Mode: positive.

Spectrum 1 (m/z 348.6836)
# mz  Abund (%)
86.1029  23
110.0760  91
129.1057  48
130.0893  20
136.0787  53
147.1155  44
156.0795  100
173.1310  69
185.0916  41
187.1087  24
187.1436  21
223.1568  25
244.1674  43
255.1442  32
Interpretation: Unassigned. Retention 196 s.

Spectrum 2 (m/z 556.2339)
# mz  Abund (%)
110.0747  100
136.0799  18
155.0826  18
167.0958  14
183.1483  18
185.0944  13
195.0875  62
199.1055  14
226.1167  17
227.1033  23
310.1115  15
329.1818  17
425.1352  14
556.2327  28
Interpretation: No confident match or formula. Retention 197 s.

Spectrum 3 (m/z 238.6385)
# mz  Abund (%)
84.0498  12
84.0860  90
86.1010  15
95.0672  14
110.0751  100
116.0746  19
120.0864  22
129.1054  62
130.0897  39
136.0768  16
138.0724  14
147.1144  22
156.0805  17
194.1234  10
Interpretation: Unassigned. Retention 198 s.

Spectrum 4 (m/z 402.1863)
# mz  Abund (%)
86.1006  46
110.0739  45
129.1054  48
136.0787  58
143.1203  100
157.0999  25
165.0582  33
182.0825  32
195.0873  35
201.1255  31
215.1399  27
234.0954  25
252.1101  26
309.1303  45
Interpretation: Unassigned. Retention 200 s.

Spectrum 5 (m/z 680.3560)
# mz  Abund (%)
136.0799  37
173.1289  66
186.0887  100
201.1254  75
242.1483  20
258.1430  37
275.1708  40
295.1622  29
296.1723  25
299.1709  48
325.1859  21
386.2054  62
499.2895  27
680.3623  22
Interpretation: Tentative composition C31H50N7O10+. This ion alone may not settle the call. Retention 211 s.

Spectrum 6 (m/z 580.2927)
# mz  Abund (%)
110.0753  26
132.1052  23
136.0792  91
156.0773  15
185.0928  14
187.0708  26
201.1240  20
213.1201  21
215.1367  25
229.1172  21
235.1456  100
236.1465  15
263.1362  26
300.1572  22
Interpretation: By mass alone: 156.0773 C6H10N3O2+. Retention 213 s.

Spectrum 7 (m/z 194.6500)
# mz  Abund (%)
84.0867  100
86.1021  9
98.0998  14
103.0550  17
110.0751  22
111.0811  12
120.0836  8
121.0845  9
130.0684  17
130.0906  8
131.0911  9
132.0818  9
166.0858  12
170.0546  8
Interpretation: Not annotated. Retention 214 s.

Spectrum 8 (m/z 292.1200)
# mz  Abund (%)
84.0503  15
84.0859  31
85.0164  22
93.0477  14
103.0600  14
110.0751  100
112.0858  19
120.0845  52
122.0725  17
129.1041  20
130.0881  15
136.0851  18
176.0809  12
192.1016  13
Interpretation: Unassigned. Retention 216 s.

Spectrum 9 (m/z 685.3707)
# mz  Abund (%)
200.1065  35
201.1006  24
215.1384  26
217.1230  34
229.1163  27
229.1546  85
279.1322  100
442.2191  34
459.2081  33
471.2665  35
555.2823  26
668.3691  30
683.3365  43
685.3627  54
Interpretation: No annotation. Retention 217 s.

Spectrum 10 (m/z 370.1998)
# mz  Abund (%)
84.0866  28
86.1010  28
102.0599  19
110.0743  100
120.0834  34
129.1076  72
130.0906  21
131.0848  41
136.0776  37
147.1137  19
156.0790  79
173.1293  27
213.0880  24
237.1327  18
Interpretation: By mass alone: 173.1293 C8H17N2O2+, 147.1137 C6H15N2O2+. Retention 219 s.

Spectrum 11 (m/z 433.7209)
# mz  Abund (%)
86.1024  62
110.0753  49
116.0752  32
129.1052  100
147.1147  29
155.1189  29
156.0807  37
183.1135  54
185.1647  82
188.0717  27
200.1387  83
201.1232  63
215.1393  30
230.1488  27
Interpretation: By mass alone: 156.0807 C11H10N+, 155.1189 C8H15N2O+. Retention 220 s.

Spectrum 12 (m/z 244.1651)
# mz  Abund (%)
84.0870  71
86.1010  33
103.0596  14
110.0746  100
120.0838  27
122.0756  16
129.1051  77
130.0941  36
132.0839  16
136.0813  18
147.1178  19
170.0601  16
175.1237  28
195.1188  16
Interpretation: Not annotated. Retention 221 s.

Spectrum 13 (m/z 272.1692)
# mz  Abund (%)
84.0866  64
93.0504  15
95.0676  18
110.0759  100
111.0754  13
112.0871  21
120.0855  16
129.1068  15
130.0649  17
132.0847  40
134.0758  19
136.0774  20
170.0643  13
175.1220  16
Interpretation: No confident match or formula. Retention 224 s.

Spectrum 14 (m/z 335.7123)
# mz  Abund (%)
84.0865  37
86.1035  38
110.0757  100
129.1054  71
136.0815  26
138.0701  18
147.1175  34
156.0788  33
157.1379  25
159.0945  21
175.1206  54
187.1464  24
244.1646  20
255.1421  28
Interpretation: Not annotated. Retention 225 s.

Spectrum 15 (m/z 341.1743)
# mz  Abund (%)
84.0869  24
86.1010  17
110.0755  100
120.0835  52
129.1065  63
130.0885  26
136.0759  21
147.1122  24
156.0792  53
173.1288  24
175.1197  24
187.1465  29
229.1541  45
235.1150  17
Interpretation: Unknown. Retention 227 s.

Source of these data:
Source: Mus musculus
Instrument: maXis 4G
Preparation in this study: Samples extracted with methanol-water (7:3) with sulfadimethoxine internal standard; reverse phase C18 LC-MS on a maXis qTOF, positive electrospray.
Extract: methanol-water (7:3)
Material: ileum
Treatment: taurocholic acid gavage
Title: Bile acids gavage experiment
Repository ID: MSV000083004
